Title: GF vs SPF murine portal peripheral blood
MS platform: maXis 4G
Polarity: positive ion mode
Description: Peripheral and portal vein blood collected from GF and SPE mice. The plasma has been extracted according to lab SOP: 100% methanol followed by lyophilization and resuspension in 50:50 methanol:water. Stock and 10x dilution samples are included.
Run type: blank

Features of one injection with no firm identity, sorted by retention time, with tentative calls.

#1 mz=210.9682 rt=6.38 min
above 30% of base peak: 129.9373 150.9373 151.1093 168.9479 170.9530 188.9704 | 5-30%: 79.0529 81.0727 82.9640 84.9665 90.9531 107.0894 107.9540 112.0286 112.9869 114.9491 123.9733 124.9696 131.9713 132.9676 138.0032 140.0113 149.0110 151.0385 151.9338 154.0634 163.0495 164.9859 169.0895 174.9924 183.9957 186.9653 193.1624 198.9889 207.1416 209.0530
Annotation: Neutral losses: HCl to 174.9924, C3H2O3 to 124.9696.

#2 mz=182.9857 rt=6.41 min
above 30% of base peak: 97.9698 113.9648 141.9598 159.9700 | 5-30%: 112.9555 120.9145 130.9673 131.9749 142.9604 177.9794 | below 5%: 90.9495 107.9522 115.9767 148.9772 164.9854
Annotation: Likely inorganic or metal-containing ion.

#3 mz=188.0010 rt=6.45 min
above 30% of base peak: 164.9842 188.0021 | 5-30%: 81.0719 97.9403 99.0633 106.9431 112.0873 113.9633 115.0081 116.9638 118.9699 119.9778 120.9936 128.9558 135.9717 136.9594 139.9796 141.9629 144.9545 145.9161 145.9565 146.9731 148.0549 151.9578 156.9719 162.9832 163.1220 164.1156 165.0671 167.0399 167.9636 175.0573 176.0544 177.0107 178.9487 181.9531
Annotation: Likely inorganic or metal-containing ion.

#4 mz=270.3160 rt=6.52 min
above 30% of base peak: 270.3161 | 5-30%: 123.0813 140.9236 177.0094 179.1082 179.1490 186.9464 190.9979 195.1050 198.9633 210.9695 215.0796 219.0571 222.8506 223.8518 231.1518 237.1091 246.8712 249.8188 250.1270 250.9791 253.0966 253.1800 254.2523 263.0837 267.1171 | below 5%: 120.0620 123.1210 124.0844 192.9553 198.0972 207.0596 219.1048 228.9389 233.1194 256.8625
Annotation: Best ion formula, uncertain: C18H40N+.

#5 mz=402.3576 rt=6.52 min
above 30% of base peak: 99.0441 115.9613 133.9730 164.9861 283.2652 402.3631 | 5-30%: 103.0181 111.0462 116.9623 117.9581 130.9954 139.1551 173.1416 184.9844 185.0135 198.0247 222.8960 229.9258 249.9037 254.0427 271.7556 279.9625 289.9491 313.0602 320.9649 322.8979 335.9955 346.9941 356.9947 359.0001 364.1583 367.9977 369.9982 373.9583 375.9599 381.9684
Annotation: Best ion formula, uncertain: C23H48NO4+. Much of the strong signal is not assigned to this ion.

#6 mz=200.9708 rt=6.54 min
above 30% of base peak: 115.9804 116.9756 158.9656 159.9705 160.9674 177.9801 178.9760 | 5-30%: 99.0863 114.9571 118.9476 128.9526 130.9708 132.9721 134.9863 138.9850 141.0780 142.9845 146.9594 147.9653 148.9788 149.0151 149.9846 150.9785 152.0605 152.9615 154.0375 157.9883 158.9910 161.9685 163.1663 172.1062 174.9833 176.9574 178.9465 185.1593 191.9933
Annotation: Unassigned.

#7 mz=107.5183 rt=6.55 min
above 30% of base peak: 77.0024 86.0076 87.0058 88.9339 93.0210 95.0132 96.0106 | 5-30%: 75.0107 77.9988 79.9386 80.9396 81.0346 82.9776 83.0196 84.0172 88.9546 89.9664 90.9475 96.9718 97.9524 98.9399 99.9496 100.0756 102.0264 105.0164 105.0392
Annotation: Unassigned.

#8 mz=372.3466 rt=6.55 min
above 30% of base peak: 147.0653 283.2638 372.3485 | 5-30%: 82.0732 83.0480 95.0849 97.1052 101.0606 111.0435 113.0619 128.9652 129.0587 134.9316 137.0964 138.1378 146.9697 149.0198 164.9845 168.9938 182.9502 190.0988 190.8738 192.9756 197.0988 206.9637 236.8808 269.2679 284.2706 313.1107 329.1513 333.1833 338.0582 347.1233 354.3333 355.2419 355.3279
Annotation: Best ion formula, uncertain: C22H46NO3+.

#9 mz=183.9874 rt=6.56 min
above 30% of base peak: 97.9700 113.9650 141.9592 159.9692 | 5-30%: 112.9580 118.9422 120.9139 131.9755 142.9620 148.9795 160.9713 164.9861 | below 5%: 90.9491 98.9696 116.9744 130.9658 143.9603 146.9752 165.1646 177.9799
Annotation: Likely inorganic or metal-containing ion.

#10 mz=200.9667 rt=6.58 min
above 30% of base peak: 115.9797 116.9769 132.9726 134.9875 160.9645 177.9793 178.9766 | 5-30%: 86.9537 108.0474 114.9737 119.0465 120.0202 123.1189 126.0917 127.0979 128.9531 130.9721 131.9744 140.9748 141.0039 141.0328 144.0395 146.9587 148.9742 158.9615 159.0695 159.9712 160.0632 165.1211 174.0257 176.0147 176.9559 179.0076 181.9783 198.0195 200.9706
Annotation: Likely inorganic or metal-containing ion.

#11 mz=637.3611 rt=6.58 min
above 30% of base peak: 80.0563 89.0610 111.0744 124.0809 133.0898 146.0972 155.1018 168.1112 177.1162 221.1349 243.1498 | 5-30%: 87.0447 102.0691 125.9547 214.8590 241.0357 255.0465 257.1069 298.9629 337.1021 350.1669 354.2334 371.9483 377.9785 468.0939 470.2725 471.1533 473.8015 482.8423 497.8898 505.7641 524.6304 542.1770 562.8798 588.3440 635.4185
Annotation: No confident match or formula.

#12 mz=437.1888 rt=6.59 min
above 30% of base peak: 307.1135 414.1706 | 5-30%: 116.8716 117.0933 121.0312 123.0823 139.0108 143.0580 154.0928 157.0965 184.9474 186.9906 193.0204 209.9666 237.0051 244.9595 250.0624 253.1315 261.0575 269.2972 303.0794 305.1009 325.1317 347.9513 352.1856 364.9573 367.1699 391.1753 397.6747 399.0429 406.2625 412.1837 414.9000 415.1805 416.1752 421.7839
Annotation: No annotation.

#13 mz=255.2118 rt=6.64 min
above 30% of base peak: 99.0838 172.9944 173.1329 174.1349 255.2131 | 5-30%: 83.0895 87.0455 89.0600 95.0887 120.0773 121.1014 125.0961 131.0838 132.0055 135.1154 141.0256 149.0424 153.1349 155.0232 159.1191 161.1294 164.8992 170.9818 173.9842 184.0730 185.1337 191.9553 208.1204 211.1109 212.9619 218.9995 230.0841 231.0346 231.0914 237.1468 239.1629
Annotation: Unassigned.

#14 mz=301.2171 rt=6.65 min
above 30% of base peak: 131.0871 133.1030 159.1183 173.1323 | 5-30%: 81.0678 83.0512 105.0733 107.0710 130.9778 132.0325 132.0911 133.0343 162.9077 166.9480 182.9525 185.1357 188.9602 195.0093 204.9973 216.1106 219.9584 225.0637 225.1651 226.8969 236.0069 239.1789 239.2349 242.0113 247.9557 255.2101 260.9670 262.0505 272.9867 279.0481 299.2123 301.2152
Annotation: Best ion formula, uncertain: C20H29O2+. Much of the strong signal is not assigned to this ion.

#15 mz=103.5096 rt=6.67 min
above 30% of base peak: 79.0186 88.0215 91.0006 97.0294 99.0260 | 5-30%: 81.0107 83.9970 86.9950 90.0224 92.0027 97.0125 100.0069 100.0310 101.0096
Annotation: Unassigned.

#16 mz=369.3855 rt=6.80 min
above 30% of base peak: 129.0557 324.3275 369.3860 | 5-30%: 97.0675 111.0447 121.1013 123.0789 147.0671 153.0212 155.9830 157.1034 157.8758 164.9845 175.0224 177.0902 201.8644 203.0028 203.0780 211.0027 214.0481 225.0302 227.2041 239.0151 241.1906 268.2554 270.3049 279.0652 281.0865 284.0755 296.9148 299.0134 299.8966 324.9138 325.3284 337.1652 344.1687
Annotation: Unknown.
